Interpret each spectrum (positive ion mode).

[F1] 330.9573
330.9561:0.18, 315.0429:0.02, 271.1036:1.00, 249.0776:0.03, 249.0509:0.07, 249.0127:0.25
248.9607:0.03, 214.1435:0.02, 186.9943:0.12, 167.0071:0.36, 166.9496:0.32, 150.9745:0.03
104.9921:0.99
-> Reads as inorganic or metal-containing ion. This scan alone may not settle the call. Estimated probability 0.75. Observed at 26 s.

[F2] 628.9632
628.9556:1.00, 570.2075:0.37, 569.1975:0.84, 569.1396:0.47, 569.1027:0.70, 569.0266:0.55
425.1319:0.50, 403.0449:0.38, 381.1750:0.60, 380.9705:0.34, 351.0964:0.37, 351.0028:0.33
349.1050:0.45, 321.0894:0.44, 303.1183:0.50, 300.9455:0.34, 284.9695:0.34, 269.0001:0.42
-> Reads as inorganic or metal-containing ion. This scan alone may not settle the call. Estimated probability 0.74. Observed at 28 s.

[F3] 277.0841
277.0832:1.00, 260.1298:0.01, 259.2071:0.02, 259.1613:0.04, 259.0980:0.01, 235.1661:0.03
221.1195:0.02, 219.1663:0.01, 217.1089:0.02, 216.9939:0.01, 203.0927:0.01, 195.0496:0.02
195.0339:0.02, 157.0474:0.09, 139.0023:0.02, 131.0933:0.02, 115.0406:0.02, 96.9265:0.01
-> No confident match or formula. Observed at 31 s.

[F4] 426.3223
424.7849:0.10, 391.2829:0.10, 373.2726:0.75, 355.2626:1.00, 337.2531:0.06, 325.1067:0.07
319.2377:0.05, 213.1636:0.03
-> Tentatively cholic acid, CC(CCC(=O)O)C1CCC2C3C(O)CC4CC(O)CCC4(C)C3CC(O)C12C (C24H40O5, [M+NH4]+). Likely class: Steroids and steroid derivatives. Estimated probability 0.64. Observed at 32 s.
Ranked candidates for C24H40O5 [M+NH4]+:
  cholic acid, CC(CCC(=O)O)C1CCC2C3C(O)CC4CC(O)CCC4(C)C3CC(O)C12C 0.64
  avicholic acid, CC(CCC(=O)O)C1C(O)CC2C3C(O)CC4CC(O)CCC4(C)C3CCC21C 0.04
  something else 0.32
Annotated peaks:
  337.2531 = C24H33O+
  355.2626 = C24H35O2+
  373.2726 = C24H37O3+
  391.2829 = C24H39O4+

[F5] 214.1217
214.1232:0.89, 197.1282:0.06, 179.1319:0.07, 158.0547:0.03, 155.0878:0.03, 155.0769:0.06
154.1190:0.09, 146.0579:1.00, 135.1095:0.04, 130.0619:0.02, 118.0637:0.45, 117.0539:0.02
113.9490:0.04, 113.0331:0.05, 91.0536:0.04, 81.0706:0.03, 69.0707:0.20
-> Tentative composition C14H16NO+. This scan alone may not settle the call. Observed at 36 s.

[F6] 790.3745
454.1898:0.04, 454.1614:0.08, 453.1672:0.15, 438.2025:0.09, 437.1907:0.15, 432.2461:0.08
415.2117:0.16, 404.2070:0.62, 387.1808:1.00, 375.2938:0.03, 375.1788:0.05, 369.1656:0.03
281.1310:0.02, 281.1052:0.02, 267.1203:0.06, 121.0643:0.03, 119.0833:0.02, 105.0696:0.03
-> Tentative composition C44H56NO12+. This ion alone may not settle the call. Estimated probability 0.53. Observed at 37 s.
Annotated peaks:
  267.1203 = C14H19O5+
  375.1788 = C21H27O6+
  387.1808 = C22H27O6+
  404.2070 = C22H30NO6+
  415.2117 = C24H31O6+
  432.2461 = C17H38NO11+
  437.1907 = C18H31NO11+•
  453.1672 = C29H25O5+

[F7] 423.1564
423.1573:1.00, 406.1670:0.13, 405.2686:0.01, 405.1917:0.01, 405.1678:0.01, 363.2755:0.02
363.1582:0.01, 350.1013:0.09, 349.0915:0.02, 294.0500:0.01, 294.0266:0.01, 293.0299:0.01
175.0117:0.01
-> Tentative composition C23H28KO5+. This ion alone may not settle the call. Observed at 59 s.

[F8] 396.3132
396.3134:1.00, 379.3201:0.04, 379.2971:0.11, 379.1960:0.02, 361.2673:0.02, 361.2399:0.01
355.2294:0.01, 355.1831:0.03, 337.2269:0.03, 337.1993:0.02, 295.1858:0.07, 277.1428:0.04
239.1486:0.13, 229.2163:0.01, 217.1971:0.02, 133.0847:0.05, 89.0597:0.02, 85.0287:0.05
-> Tentative composition C23H42NO4+. This scan alone may not settle the call. Observed at 64 s.

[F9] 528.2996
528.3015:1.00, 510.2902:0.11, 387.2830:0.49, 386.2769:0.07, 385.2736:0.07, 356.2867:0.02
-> Tentative composition C27H45NO7P+. The selected precursor is its M+2 isotope peak. Estimated probability 0.80. Observed at 79 s.

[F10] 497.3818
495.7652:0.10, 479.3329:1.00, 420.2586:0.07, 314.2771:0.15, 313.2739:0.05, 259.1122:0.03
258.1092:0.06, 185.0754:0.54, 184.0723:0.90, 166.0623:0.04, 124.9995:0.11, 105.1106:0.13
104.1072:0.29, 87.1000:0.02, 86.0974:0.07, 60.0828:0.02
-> Small ions: 104.1072 C5H14NO+, 86.0974 C5H12N+. Observed at 96 s.

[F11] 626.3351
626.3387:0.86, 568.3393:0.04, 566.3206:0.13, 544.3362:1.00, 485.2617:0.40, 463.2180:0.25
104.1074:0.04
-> Formula candidates: C35H48NO9+ 0.11. Observed at 107 s.

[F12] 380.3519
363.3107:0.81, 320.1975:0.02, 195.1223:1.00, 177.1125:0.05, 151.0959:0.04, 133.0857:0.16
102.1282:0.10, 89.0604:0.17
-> Small ions: 102.1282 C6H16N+, 89.0604 C4H9O2+. Observed at 111 s.

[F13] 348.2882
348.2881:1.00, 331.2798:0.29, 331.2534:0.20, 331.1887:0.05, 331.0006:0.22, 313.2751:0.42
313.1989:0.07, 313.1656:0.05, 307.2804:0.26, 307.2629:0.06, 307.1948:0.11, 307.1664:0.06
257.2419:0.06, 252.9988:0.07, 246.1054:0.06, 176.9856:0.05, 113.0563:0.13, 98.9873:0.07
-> Tentative composition C22H38NO2+. This scan alone may not settle the call. Observed at 129 s.

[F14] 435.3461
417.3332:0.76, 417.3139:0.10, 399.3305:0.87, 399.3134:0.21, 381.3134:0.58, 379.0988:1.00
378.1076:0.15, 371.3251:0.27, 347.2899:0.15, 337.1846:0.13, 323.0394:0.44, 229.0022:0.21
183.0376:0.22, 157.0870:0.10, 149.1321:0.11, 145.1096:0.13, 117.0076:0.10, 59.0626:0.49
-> Tentative composition C27H47O4+. Observed at 132 s.

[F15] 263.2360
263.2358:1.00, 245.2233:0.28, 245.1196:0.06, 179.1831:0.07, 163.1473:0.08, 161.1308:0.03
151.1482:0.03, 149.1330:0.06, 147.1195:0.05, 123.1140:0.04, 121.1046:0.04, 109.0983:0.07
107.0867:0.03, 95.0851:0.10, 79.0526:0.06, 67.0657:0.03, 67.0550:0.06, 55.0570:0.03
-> Tentative composition C18H31O+. Observed at 136 s.

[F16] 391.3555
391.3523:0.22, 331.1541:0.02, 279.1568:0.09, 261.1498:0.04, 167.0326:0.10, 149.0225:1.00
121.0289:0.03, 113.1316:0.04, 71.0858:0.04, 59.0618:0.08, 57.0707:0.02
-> Tentative composition C21H47N2O4+. This ion alone may not settle the call. Observed at 139 s.

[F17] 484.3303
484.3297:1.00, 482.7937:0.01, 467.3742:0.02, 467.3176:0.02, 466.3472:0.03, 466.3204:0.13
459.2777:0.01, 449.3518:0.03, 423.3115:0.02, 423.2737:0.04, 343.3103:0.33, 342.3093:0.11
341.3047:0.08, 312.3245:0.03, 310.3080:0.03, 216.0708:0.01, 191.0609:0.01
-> Losses from the precursor: H2O to 466.3204, C2H8NO4P to 343.3103. Observed at 155 s.

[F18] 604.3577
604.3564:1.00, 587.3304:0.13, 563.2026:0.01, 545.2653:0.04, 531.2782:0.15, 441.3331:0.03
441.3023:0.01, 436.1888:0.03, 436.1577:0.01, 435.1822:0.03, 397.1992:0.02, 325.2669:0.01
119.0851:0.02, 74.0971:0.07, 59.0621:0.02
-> Losses from the precursor: NH3 to 587.3304. Small ions: 119.0851 C9H11+, 74.0971 C4H12N+. Observed at 180 s.

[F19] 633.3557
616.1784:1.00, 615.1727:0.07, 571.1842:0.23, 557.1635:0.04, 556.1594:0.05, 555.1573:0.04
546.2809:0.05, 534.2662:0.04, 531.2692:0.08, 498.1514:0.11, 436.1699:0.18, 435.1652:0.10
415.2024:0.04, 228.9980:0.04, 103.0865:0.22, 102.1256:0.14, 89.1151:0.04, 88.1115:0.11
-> Small ions: 103.0865 C4H11N2O+, 88.1115 C5H14N+. Observed at 184 s.

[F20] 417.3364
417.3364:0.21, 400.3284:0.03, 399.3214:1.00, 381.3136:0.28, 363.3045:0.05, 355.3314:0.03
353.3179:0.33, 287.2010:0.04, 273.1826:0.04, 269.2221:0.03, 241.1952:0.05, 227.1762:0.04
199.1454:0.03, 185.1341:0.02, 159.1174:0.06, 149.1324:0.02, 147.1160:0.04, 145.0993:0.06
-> Likely formula C27H44O3 ([M+H]+, ion C27H45O3+). Observed at 193 s.

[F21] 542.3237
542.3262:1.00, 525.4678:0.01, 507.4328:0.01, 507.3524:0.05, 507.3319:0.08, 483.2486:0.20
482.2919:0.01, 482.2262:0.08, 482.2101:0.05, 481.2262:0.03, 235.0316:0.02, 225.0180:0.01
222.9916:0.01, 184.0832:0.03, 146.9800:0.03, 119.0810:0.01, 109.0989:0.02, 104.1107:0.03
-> Tentative composition C28H49NO7P+. Observed at 197 s.

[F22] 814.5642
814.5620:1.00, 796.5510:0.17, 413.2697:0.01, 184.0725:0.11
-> Tentative composition C44H81NO10P+. Likely class: Glycerophospholipids. Estimated probability 0.83. Observed at 229 s.
Annotated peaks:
  184.0725 = C5H15NO4P+
  413.2697 = C26H37O4+
  796.5510 = C44H79NO9P+
  814.5620 = C44H81NO10P+ (precursor)

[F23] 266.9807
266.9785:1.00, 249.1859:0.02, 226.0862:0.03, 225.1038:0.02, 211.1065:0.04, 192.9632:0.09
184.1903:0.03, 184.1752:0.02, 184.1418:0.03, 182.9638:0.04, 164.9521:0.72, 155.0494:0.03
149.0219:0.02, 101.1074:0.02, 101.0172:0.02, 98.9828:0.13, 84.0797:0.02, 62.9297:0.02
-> Reads as inorganic or metal-containing ion. Estimated probability 0.80. Observed at 247 s.

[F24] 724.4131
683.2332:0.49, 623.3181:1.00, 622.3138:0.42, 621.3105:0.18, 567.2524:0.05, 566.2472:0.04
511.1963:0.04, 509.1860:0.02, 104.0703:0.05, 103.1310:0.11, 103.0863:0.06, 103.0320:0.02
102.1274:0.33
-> Small ions: 103.0863 C4H11N2O+, 102.1274 C6H16N+. Observed at 289 s.

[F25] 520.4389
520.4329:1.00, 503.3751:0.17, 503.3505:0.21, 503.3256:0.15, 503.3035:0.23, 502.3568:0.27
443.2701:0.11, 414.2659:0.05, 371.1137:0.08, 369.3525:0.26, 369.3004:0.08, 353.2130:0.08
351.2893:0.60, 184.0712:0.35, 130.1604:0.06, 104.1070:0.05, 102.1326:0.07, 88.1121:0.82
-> Small ions: 104.1070 C5H14NO+, 88.1121 C5H14N+. Observed at 315 s.

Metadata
Organism or sample type: Mus musculus
Material: plasma
Treatment: control diet
Time: 24 weeks of age
Strain: C57BL/6
Dataset: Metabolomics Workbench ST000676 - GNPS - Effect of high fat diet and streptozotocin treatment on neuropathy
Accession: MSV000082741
